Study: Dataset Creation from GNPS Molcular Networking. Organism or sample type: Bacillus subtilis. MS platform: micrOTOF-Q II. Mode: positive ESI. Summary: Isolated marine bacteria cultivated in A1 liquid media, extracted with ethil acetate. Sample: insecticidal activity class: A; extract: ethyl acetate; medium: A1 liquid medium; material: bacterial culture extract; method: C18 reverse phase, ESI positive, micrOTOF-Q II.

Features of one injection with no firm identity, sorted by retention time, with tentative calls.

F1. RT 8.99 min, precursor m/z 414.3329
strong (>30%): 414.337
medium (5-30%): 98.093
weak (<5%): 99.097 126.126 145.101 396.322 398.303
Likely formula C27H43NO2 ([M+H]+, ion C27H44NO2+).

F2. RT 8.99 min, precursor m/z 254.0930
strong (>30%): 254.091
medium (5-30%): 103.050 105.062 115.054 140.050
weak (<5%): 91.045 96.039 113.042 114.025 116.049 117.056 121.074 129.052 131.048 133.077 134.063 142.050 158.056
Formula candidates: C14H12N3O2+ (66% of fragment height). If right, neutral C14H11N3O2, [M+H]+. Under C14H12N3O2+: assigned ions: 140.050 C10H6N+, 133.077 C8H9N2+, 131.048 C9H7O+, 116.049 C8H6N+, 115.054 C9H7+.

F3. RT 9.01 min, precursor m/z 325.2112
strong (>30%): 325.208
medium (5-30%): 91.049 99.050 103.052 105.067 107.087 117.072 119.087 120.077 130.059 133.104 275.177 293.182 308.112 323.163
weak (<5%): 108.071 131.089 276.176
Losses from the precursor: CH4O to 293.182.

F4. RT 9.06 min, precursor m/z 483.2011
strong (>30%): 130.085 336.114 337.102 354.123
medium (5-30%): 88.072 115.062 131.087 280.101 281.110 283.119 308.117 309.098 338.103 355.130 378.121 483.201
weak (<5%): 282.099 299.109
Tentatively 7-Hydroxystaurosporine, CNC1CC2OC(C)(C1OC)n1c3ccccc3c3c4c(c5c6ccccc6n2c5c31)C(=O)NC4O or a related isomer (C28H26N4O4, [M+H]+). Likely class: Indoles and derivatives. Confidence 0.51.
Assigned peaks: 483.201 C28H27N4O4+ (precursor); 378.121 C24H16N3O2+ (loss of C4H11NO2); 355.130 C24H19O3+ (loss of C4H8N4O); 336.114 C22H14N3O+ (loss of C6H13NO3); 308.117 C21H14N3+ (loss of C7H13NO4); 299.109 C21H15O2+ (loss of C7H12N4O2); 130.085 C6H12NO2+
Chance of each structure for C28H26N4O4 [M+H]+: 7-Hydroxystaurosporine, CNC1CC2OC(C)(C1OC)n1c3ccccc3c3c4c(c5c6ccccc6n2c5c31)C(=O)NC4O: 18%; 5'-Hydroxy-staurosporine, CNC1C(O)C2OC(C)(C1OC)n1c3ccccc3c3c4c(c5c6ccccc6n2c5c31)C(=O)NC4: 8%; CNC1CC2OC(C)(C1CO)n1c3ccccc3c3c4c(c5c6ccccc6n2c5c31)C(=O)NC4O: 3%; CNC1CC2OC(C)(C1OC)n1c3ccc(O)cc3c3c4c(c5c6ccccc6n2c5c31)C(=O)NC4: 3%; other: 68%

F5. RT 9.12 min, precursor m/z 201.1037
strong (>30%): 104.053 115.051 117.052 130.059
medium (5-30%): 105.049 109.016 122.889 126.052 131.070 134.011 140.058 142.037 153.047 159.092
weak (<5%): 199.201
Losses from the precursor: C2H2O to 159.092.

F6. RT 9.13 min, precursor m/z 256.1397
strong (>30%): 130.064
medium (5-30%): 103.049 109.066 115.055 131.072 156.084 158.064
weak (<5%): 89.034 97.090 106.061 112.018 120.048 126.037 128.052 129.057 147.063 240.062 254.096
No confident match or formula.

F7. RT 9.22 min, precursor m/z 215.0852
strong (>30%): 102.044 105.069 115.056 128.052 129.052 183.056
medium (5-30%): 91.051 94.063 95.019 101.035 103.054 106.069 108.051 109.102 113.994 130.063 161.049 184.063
Losses from the precursor: CH4O to 183.056. Low-mass fragments fit 109.102 C8H13+.

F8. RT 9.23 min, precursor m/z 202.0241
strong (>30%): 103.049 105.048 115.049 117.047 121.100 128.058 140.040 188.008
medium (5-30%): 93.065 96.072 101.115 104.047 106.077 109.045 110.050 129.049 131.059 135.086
Losses from the precursor: H3PO4 to 104.047.
